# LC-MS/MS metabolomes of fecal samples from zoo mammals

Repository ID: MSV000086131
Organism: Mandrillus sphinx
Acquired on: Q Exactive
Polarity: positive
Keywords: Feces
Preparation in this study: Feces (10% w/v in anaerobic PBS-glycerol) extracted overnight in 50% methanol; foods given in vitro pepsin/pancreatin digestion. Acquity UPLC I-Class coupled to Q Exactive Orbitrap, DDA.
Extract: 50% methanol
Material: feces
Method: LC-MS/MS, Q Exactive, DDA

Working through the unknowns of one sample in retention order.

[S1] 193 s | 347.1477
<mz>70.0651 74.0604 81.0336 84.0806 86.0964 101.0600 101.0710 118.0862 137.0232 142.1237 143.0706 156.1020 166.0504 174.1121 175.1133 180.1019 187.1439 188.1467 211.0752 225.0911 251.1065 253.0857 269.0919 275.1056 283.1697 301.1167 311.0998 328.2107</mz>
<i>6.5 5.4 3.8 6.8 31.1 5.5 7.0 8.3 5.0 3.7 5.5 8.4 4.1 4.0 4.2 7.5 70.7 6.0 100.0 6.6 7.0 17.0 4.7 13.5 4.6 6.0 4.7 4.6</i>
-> Low-mass fragments fit 156.1020 C8H14NO2+, 143.0706 C7H11O3+, 118.0862 C5H12NO2+, 101.0710 C4H9N2O+, 101.0600 C5H9O2+, 86.0964 C5H12N+, 84.0806 C5H10N+, 74.0604 C3H8NO+, 70.0651 C4H8N+. Often a marker: 86.0964 (leucine or isoleucine immonium); isomers are possible. No formula scored well. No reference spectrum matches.

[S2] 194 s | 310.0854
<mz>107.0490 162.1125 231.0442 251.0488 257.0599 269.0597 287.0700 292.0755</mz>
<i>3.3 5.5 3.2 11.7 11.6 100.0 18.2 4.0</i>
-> Ranked ion formulas (unconfirmed): C21H12NO2+ (score 0.78, explains 74%). Top candidate: [M+H]+ of C21H11NO2. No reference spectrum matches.

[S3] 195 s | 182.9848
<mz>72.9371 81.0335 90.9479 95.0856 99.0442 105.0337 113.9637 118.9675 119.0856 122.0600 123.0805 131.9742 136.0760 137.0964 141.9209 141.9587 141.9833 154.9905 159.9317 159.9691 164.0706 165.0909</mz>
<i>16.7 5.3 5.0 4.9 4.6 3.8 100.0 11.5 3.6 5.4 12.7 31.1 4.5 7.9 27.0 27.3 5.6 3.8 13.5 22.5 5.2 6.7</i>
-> Likely inorganic or metal-containing ion.

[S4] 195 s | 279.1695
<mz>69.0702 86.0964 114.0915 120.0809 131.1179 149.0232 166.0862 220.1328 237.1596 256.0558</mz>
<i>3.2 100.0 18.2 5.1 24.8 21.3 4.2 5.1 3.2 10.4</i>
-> Likely formula C15H22N2O3 ([M+H]+, ion C15H23N2O3+). This scan alone may not settle the call.
Peaks: 220.1328 C13H18NO2+; 166.0862 C9H12NO2+; 149.0232 C8H5O3+; 131.1179 C6H15N2O+; 120.0809 C8H10N+; 114.0915 C6H12NO+; 86.0964 C5H12N+

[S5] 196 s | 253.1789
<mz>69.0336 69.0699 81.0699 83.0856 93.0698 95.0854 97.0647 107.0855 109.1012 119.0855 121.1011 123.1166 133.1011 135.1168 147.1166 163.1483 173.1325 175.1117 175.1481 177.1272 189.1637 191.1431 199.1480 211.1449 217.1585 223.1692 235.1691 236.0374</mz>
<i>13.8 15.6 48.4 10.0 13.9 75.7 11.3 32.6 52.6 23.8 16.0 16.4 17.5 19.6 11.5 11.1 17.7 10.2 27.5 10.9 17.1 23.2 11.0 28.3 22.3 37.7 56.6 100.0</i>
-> Likely formula C15H24O3 ([M+H]+, ion C15H25O3+).
Peaks: 235.1691 C15H23O2+; 223.1692 C14H23O2+; 217.1585 C15H21O+; 199.1480 C15H19+; 191.1431 C13H19O+; 189.1637 C14H21+; 177.1272 C12H17O+; 175.1481 C13H19+; 175.1117 C12H15O+; 173.1325 C13H17+; 163.1483 C12H19+; 147.1166 C11H15+; 135.1168 C10H15+; 133.1011 C10H13+; 123.1166 C9H15+; 121.1011 C9H13+; 119.0855 C9H11+; 109.1012 C8H13+; 107.0855 C8H11+; 97.0647 C6H9O+; 95.0854 C7H11+; 93.0698 C7H9+; 83.0856 C6H11+; 81.0699 C6H9+; 69.0699 C5H9+; 69.0336 C4H5O+

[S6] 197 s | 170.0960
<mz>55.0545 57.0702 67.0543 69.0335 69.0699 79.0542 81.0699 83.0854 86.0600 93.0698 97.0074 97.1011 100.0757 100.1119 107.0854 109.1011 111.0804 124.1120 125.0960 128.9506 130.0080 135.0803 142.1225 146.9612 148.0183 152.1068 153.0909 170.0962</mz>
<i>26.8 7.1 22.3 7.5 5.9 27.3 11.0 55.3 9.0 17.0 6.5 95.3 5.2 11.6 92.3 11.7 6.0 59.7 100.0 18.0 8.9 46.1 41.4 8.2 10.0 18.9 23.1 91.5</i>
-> Ion formula probably C12H12N+. This scan alone may not settle the call. Much of the strong signal is not assigned to this ion.

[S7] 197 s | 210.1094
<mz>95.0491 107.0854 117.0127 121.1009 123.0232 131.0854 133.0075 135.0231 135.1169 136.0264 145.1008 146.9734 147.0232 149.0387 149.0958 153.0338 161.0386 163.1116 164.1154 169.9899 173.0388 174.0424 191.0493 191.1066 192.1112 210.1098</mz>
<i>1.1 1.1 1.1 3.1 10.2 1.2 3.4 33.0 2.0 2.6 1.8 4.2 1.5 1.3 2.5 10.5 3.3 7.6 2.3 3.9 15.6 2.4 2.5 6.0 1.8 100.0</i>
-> The ion is C9H17NNaO3+. This ion alone may not settle the call.

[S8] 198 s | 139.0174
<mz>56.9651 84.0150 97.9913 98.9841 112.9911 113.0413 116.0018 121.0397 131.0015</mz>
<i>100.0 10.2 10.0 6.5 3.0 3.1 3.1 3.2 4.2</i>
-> Likely calcium adduct ion: CaC4H7N2O+.

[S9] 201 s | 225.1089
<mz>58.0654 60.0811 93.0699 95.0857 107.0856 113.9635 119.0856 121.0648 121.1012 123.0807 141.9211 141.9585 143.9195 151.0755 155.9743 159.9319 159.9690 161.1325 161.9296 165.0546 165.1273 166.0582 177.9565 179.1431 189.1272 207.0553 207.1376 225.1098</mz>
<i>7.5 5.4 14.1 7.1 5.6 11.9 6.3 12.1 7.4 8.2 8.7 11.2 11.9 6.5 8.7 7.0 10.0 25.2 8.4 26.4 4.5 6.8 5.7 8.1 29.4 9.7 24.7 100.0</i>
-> The ion is C10H18NaO4+. This ion alone may not settle the call.

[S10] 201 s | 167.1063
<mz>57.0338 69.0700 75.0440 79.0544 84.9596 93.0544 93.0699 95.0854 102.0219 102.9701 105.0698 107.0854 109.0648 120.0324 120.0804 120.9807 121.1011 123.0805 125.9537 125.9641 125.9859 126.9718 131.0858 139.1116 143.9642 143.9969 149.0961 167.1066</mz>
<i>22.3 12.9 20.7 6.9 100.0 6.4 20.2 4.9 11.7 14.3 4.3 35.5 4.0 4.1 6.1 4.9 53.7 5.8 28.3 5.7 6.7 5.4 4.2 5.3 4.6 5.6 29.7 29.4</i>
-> The ion is C10H15O2+.
Peaks: 167.1066 C10H15O2+ (precursor); 149.0961 C10H13O+; 139.1116 C9H15O+; 131.0858 C10H11+; 123.0805 C8H11O+; 121.1011 C9H13+; 109.0648 C7H9O+; 107.0854 C8H11+; 105.0698 C8H9+; 95.0854 C7H11+; 93.0699 C7H9+; 79.0544 C6H7+; 75.0440 C3H7O2+; 69.0700 C5H9+; 57.0338 C3H5O+

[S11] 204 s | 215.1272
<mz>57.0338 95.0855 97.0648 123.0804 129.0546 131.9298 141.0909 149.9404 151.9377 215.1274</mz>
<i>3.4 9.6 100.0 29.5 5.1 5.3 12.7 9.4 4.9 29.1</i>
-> Likely formula C11H18O4 ([M+H]+, ion C11H19O4+).
Peaks: 215.1274 C11H19O4+ (precursor); 141.0909 C8H13O2+; 129.0546 C6H9O3+; 123.0804 C8H11O+; 97.0648 C6H9O+; 95.0855 C7H11+

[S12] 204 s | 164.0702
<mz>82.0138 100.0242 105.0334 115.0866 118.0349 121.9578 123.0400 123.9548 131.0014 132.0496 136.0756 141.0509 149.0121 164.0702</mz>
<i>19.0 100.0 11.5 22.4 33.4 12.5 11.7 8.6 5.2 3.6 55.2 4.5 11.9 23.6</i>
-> The ion is C9H10NO2+. This ion alone may not settle the call. Much of the strong signal is not assigned to this ion.

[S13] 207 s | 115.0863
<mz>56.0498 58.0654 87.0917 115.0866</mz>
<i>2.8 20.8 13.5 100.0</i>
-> Tentatively 1,3-Dimethyl-2-imidazolidinone, CN1CCN(C)C1=O (C5H10N2O, [M+H]+).
Ranked candidates for C5H10N2O [M+H]+: 1,3-Dimethyl-2-imidazolidinone, CN1CCN(C)C1=O (0.68); 1-methylpiperazin-2-one, CN1CCNCC1=O (0.07); not listed (0.25)
Peaks: 115.0866 C5H11N2O+ (precursor); 87.0917 C4H11N2+; 58.0654 C3H8N+; 56.0498 C3H6N+

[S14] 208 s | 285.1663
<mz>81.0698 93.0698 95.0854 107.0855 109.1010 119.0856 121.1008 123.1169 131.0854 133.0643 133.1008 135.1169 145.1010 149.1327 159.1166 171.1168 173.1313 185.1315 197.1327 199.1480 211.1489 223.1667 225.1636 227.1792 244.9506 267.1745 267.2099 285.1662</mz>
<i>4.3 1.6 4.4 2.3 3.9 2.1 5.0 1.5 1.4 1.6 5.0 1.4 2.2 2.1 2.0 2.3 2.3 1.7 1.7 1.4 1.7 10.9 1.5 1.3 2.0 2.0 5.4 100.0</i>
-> Low-mass fragments fit 171.1168 C13H15+, 159.1166 C12H15+, 149.1327 C11H17+, 145.1010 C11H13+, 135.1169 C10H15+, 133.1008 C10H13+, 131.0854 C10H11+, 123.1169 C9H15+, 121.1008 C9H13+, 119.0856 C9H11+, 109.1010 C8H13+, 107.0855 C8H11+, 95.0854 C7H11+, 93.0698 C7H9+, 81.0698 C6H9+. No formula scored well. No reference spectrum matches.

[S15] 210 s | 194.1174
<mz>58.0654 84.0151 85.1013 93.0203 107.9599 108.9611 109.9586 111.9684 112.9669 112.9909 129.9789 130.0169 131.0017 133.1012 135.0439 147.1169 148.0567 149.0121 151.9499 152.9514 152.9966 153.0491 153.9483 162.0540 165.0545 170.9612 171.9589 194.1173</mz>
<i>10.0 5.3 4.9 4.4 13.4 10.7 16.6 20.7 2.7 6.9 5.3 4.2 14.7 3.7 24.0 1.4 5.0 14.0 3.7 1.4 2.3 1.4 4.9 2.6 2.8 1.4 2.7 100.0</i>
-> Ion formula probably C11H16NO2+. This scan alone may not settle the call.

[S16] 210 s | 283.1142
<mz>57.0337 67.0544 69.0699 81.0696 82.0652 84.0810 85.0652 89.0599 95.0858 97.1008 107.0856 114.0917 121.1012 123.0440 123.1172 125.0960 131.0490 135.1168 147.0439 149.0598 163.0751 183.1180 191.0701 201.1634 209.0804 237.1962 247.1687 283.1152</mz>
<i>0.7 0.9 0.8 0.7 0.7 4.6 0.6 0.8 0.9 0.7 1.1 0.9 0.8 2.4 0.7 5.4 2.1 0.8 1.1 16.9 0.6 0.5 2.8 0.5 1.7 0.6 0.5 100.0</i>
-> Low-mass fragments fit 125.0960 C8H13O+, 107.0856 C8H11+, 95.0858 C7H11+, 69.0699 C5H9+, 67.0544 C5H7+. No formula scored well. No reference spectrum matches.

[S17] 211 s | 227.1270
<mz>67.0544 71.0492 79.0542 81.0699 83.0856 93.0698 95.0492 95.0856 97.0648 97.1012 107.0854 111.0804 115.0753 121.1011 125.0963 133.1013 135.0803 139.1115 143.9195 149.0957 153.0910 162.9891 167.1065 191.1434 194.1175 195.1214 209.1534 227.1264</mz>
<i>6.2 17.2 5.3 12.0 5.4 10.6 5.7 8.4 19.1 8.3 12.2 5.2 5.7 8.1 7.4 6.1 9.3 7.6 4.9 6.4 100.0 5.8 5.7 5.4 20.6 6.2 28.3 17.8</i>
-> Likely formula C12H18O4 ([M+H]+, ion C12H19O4+). This scan alone may not settle the call.
Ranked candidates for C12H18O4 [M+H]+: [(2E,6E)-8-acetyloxyocta-2,6-dienyl] acetate, CC(=O)OCC=CCCC=CCOC(C)=O (0.08); 12-hydroxyjasmonic acid, O=C(O)CC1CCC(=O)C1CC=CCCO (0.04); not listed (0.88)
Peaks: 227.1264 C12H19O4+ (precursor); 167.1065 C10H15O2+; 153.0910 C9H13O2+; 149.0957 C10H13O+; 139.1115 C9H15O+; 135.0803 C9H11O+; 133.1013 C10H13+; 125.0963 C8H13O+; 121.1011 C9H13+; 115.0753 C6H11O2+; 111.0804 C7H11O+; 107.0854 C8H11+; 97.1012 C7H13+; 97.0648 C6H9O+; 95.0856 C7H11+; 95.0492 C6H7O+; 93.0698 C7H9+; 83.0856 C6H11+; 81.0699 C6H9+; 79.0542 C6H7+; 71.0492 C4H7O+; 67.0544 C5H7+

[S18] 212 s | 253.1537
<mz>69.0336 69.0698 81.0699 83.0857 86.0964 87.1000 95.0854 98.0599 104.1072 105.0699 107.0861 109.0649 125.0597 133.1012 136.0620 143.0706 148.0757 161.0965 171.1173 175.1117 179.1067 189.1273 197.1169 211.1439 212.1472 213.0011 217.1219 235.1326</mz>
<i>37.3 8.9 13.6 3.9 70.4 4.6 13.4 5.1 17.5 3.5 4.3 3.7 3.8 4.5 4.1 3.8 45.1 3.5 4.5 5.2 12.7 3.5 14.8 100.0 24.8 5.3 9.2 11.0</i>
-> Ion formula probably C13H21N2O3+. This ion alone may not settle the call.
Peaks: 211.1439 C11H19N2O2+; 197.1169 C11H17O3+; 179.1067 C11H15O2+; 175.1117 C12H15O+; 148.0757 C9H10NO+; 133.1012 C10H13+; 107.0861 C8H11+; 104.1072 C5H14NO+; 98.0599 C5H8NO+; 95.0854 C7H11+; 86.0964 C5H12N+; 81.0699 C6H9+; 69.0698 C5H9+; 69.0336 C4H5O+

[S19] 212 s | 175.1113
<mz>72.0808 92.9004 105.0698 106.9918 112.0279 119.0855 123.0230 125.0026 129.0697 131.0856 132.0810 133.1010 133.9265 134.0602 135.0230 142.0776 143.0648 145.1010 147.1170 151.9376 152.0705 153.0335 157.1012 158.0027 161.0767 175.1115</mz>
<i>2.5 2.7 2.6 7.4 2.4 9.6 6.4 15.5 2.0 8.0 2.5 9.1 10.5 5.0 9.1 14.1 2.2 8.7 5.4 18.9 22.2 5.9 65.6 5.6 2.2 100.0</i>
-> Ion formula probably C12H15O+.
Peaks: 175.1115 C12H15O+ (precursor); 157.1012 C12H13+; 147.1170 C11H15+; 145.1010 C11H13+; 142.0776 C11H10+•; 133.1010 C10H13+; 131.0856 C10H11+; 119.0855 C9H11+
